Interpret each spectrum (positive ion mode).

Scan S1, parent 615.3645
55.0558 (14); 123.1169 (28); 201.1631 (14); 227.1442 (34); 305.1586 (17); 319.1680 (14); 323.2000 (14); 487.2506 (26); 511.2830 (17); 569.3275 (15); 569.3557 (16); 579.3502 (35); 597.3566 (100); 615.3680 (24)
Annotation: Ion formula probably C39H51O6+. Confidence 0.55. Observed at 725 s.

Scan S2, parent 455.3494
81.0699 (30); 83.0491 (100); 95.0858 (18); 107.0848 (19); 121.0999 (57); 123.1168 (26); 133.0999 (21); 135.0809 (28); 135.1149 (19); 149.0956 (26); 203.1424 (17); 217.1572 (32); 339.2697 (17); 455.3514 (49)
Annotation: Composition C30H47O3+; not identified further. A better scan would help confirm this. Confidence 0.97. Observed at 726 s.

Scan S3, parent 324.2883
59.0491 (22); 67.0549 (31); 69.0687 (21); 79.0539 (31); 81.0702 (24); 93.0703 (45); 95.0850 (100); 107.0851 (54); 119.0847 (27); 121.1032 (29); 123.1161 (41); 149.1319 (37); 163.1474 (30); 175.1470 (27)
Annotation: A weak lead: FA 18:3 ethyl ester, C20H34O2, [M+NH4]+. Confidence 0.54. Observed at 726 s.

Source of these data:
Species: Sandwithia guyanensis
MS platform: 6520 Quadrupole Time-of-Flight LC/MS
Preparation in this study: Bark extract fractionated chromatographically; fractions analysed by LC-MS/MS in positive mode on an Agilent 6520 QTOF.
Sample: material: bark; fraction: F5
Dataset: Sandwithia guyanensis extract and fractions
